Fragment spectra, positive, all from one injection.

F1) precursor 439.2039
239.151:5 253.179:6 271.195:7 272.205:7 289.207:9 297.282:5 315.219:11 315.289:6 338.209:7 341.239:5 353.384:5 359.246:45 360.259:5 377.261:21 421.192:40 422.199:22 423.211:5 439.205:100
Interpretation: Neutral losses: H2O to 421.192, SO3 to 359.246. Formula candidates: C25H31N2O3S+ 0.12. Elutes at 414 s.

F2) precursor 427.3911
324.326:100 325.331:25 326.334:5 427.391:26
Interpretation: Tentatively carboxymethyl-dimethyl-[3-(octadecanoylamino)propyl]azanium, CCCCCCCCCCCCCCCCCC(=O)NCCC[N+](C)(C)CC(=O)[O-] or a related isomer (C25H50N2O3, [M+H]+). Elutes at 388 s.
Peak assignments: 324.326 C21H42NO+ loss of C4H9NO2 | 427.391 precursor
Ranked candidates for C25H50N2O3 [M+H]+: carboxymethyl-dimethyl-[3-(octadecanoylamino)propyl]azanium, CCCCCCCCCCCCCCCCCC(=O)NCCC[N+](C)(C)CC(=O)[O-]: 0.67 | CC(C)CCCCCCCCCCCCCCC(=O)NCCC[N+](C)(C)CC(=O)[O-]: 0.06 | none of these: 0.27

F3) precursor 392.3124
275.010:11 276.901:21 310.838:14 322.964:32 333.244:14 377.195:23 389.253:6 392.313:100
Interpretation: The ion is C22H43NNaO3+. Another ion of the same compound would help confirm this. Elutes at 412 s.

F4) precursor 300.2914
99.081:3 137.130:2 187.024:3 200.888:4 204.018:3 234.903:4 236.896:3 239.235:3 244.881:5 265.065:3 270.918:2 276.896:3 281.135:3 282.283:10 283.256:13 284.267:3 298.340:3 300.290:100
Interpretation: The ion is C18H38NO2+. A better scan would help confirm this. Elutes at 407 s.

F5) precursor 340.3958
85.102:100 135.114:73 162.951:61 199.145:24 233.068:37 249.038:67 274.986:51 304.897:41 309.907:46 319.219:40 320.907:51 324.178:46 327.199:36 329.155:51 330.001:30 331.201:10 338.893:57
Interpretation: Best ion formula, uncertain: C23H50N+. A better scan would help confirm this. Elutes at 406 s.

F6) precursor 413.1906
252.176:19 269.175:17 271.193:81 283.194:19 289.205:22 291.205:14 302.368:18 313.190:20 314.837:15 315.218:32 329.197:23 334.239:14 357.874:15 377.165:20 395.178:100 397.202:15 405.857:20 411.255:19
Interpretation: [M+H]+ of C23H28N2O3S; best candidate, uncertain: Cinalukast, CCC(CC)(CC(=O)Nc1cccc(C=Cc2nc(C3CCC3)cs2)c1)C(=O)O. Elutes at 403 s.
Peak assignments: 313.190 C19H25N2O2+ loss of C4H4OS | 377.165 C23H25N2OS+ loss of 2 H2O | 395.178 C23H27N2O2S+ loss of H2O
Ranked candidates for C23H28N2O3S [M+H]+: Cinalukast, CCC(CC)(CC(=O)Nc1cccc(C=Cc2nc(C3CCC3)cs2)c1)C(=O)O: 0.61 | none of these: 0.39

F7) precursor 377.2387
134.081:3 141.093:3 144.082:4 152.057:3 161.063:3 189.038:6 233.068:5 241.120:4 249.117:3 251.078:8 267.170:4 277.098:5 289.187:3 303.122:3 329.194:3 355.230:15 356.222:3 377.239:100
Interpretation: Unknown. Elutes at 394 s.

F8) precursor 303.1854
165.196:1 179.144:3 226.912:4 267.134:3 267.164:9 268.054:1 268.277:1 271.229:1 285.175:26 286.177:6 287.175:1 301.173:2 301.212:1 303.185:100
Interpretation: Neutral losses: H2O to 285.175, 2 H2O to 267.164. Formula candidates: C16H23N4O2+ 0.34. Elutes at 419 s.

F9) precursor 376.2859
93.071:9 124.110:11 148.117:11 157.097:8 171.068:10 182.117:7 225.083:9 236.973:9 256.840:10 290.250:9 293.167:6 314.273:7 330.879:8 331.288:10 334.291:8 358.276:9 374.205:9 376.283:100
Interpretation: Neutral losses: H2O to 358.276. Formula candidates: C20H42NO3S+ 0.10. Elutes at 409 s.

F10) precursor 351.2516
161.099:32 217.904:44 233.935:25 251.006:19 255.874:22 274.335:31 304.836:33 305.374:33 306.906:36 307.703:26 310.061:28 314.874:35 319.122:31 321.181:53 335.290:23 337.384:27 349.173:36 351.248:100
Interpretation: The ion is C19H36NaO4+. Another ion of the same compound would help confirm this. Much of the strong signal is not assigned to this ion. Elutes at 403 s.

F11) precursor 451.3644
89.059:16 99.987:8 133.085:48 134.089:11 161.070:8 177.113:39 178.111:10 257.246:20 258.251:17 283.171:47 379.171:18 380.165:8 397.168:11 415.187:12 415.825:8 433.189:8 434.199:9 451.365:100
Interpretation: Best ion formula, uncertain: C24H51O7+. Elutes at 400 s.

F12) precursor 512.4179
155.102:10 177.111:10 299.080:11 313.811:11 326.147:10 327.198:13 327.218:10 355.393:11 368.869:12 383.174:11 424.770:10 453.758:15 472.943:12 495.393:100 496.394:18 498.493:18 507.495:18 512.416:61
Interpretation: The ion is C26H58NO8+. A better scan would help confirm this. Elutes at 400 s.

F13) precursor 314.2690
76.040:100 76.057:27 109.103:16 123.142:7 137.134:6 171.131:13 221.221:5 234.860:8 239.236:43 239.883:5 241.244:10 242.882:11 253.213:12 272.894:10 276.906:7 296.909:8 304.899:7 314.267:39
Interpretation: Tentatively N-palmitoylglycine, CCCCCCCCCCCCCCCC(=O)NCC(=O)O or a related isomer (C18H35NO3, [M+H]+). Likely class: Carboxylic acids and derivatives. Elutes at 407 s.
Peak assignments: 76.040 C2H6NO2+ | 109.103 C8H13+ | 137.134 C10H17+ loss of C8H19NO3 | 239.236 C16H31O+ loss of C2H5NO2 | 314.267 precursor
Ranked candidates for C18H35NO3 [M+H]+: N-palmitoylglycine, CCCCCCCCCCCCCCCC(=O)NCC(=O)O: 0.43 | none of these: 0.57

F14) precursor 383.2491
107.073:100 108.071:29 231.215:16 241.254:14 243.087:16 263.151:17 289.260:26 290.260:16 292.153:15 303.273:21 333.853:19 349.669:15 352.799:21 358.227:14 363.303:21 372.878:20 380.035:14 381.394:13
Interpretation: Best ion formula, uncertain: C18H39O6S+. A better scan would help confirm this. Much of the strong signal is not assigned to this ion. Elutes at 415 s.

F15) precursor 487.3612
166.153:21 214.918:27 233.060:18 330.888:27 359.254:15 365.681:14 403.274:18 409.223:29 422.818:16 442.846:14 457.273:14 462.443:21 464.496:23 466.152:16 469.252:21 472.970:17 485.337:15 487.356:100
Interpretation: The ion is C25H52NaO7+. Another ion of the same compound would help confirm this. Much of the strong signal is not assigned to this ion. Elutes at 416 s.

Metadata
Source: Homo sapiens
Instrument: maXis
Study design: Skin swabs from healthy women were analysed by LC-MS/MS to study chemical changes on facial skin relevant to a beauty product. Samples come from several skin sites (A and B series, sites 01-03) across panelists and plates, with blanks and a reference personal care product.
Material: facial skin swab
Extract: ethanol-water 1:1
Clinical group: healthy
Method: C18 reverse phase, ESI positive, maXis
Study: Shiseido skin samples
Keywords: skin, beauty products
MassIVE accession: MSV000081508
